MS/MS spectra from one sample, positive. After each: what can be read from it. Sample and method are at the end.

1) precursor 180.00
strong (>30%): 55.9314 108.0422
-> Reads as inorganic or metal-containing ion. A better scan would help confirm this. Observed at 18 s.

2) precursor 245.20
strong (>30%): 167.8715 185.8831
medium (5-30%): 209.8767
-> Reads as inorganic or metal-containing ion. A better scan would help confirm this. Observed at 18 s.

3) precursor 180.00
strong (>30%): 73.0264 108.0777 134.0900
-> Reads as inorganic or metal-containing ion. A better scan would help confirm this. Observed at 33 s.

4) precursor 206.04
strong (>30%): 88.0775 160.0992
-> Reads as inorganic or metal-containing ion. A better scan would help confirm this. Observed at 37 s.

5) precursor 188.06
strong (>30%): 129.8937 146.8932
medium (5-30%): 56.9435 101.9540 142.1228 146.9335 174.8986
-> Reads as inorganic or metal-containing ion. Observed at 34 s.

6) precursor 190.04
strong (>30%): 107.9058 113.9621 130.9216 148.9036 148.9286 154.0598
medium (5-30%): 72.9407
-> Reads as inorganic or metal-containing ion. Observed at 29 s.

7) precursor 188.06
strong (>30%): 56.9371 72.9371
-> Reads as inorganic or metal-containing ion. A better scan would help confirm this. Observed at 26 s.

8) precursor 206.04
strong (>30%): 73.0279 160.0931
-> Reads as inorganic or metal-containing ion. A better scan would help confirm this. Observed at 19 s.

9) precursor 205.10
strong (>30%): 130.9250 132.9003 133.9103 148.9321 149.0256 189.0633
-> Reads as inorganic or metal-containing ion. Observed at 25 s.

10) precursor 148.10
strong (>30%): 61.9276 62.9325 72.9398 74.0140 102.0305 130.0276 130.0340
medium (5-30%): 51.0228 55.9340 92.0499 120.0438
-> Reads as inorganic or metal-containing ion. A better scan would help confirm this. Observed at 24 s.

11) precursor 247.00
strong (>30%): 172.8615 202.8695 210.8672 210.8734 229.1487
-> Reads as inorganic or metal-containing ion. A better scan would help confirm this. Observed at 31 s.

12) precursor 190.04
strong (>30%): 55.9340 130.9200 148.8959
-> Reads as inorganic or metal-containing ion. A better scan would help confirm this. Observed at 32 s.

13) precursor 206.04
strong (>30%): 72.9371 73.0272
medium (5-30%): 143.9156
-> Reads as inorganic or metal-containing ion. A better scan would help confirm this. Observed at 27 s.

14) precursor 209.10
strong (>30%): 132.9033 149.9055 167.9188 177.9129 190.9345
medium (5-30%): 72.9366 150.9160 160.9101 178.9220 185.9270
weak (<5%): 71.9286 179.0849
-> Reads as inorganic or metal-containing ion. Observed at 31 s.

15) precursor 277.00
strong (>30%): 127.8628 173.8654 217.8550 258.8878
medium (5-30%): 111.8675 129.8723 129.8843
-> Reads as inorganic or metal-containing ion. Observed at 15 s.

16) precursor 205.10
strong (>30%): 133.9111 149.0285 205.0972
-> Reads as inorganic or metal-containing ion. A better scan would help confirm this. Observed at 22 s.

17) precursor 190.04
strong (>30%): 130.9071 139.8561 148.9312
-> Reads as inorganic or metal-containing ion. A better scan would help confirm this. The spectrum may be mixed. Observed at 19 s.

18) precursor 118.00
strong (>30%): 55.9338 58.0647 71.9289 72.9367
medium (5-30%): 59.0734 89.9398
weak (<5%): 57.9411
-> Reads as inorganic or metal-containing ion. Observed at 27 s.

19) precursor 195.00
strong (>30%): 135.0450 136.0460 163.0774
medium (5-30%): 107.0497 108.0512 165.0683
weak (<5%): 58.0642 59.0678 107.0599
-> Reads as inorganic or metal-containing ion. A better scan would help confirm this. Observed at 33 s.

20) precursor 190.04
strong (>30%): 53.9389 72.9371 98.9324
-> Reads as inorganic or metal-containing ion. A better scan would help confirm this. Observed at 26 s.

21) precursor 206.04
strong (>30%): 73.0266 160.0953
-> Reads as inorganic or metal-containing ion. A better scan would help confirm this. Observed at 24 s.

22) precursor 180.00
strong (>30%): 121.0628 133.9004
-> Reads as inorganic or metal-containing ion. A better scan would help confirm this. Observed at 28 s.

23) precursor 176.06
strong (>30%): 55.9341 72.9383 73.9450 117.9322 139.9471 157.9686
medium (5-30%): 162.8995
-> Reads as inorganic or metal-containing ion. A better scan would help confirm this. Observed at 18 s.

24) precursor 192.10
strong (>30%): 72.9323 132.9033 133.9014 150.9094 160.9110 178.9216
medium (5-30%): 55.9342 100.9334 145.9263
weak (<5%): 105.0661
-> Reads as inorganic or metal-containing ion. Observed at 32 s.

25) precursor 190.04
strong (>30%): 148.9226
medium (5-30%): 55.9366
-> Reads as inorganic or metal-containing ion. A better scan would help confirm this. Observed at 21 s.

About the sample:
Source: Mus musculus
Mass spectrometer: ABI Sciex 5600 TripleTOF
Sample: treatment: none (chow diet); material: serum; genotype: Ahr heterozygous (Ahr+/-); chromatography: Reversed phase; ACQUITY UPLC BEH C18 (100 x 2.1mm,1.7um)
Project: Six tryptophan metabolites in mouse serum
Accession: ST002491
